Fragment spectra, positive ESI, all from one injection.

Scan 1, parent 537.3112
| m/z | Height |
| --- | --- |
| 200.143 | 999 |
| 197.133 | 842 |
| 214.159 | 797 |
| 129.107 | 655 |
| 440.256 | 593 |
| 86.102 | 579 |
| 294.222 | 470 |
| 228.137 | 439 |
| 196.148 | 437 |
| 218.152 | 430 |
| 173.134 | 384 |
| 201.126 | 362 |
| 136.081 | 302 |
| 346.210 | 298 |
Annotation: Fragments with one fitting formula: 173.134 C13H17+. It comes off at 180 s.

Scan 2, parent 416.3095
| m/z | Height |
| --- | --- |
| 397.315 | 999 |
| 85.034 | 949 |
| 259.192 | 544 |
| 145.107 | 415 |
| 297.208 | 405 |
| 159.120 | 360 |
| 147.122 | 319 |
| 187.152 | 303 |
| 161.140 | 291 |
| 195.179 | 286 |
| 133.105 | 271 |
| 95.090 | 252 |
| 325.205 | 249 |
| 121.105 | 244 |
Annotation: Fragments with one fitting formula: 161.140 C6H17N4O+. It comes off at 331 s.

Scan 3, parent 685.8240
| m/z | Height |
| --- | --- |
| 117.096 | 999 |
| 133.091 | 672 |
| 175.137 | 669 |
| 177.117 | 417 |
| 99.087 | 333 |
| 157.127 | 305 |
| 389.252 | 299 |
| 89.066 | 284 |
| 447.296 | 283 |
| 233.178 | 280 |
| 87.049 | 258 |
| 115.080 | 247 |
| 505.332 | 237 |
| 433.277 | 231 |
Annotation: Unassigned. It comes off at 536 s.

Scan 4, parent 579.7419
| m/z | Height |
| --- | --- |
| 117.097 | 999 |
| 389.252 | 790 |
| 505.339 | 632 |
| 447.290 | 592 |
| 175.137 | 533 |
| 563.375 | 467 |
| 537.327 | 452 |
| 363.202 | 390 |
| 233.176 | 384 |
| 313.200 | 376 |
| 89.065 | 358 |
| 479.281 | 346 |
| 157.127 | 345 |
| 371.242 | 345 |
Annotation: Unknown. It comes off at 539 s.

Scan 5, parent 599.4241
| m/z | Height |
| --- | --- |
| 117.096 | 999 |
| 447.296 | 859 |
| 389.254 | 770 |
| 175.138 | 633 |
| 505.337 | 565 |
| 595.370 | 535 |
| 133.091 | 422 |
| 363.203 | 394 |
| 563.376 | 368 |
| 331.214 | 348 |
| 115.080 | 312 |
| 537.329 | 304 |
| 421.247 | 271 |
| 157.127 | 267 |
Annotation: Unassigned. It comes off at 548 s.

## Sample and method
Organism or sample type: Mus musculus
MS platform: impact
Study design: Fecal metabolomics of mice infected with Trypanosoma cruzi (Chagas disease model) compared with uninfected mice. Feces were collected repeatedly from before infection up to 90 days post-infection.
Latitude and longitude as deposited: 32.84 N, 117.26 W
Material: feces
Treatment: Trypanosoma cruzi infection (CL+Luc)
Time: day 28 post-infection
Health: Chagas disease (infected)
Extract: 50% methanol
Method: LC-MS C18 positive ESI, maXis Impact
Infection phase: post
Keywords: Chagas, fecal, Trypanosoma cruzi
